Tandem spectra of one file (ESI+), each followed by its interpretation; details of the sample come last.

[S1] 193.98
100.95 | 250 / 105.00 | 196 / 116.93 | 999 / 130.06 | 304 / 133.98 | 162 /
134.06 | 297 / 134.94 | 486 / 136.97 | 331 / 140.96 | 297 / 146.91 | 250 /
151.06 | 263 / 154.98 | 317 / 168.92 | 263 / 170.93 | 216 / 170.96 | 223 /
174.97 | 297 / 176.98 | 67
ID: Likely inorganic or metal-containing ion. (p = 0.65). Observed at 134 s.

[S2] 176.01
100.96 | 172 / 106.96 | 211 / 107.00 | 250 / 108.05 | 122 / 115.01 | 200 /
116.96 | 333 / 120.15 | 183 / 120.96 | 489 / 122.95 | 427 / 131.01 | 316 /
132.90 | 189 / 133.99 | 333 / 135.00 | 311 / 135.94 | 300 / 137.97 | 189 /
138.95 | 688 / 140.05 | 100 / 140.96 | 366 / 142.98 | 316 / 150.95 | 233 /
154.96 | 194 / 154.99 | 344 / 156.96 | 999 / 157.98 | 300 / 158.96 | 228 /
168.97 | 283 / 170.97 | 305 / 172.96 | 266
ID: Likely inorganic or metal-containing ion. (p = 0.65). Observed at 139 s.

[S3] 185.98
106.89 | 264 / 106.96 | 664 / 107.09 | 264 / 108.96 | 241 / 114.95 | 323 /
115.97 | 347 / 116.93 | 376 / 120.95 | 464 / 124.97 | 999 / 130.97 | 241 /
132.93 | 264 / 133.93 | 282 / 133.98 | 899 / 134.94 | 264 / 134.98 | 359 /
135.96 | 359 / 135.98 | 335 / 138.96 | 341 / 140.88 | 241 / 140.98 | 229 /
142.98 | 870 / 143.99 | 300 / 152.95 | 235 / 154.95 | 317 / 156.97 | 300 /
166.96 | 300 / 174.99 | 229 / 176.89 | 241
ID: Likely inorganic or metal-containing ion. (p = 0.65). Observed at 158 s.

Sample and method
Source given for the study: Bryozoan and Tunicates
Mass spectrometer: maXis
Study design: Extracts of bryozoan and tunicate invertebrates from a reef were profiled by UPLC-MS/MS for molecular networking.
Preparation in this study: Invertebrate extracts analysed by UPLC-MS/MS on a maXis instrument.
Method: UPLC-MS/MS, maXis
Material: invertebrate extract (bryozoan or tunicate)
Data set: Moorea Reef Invertebrate Interactions UPLC MS/MS
Keywords: SILAC, Yeast
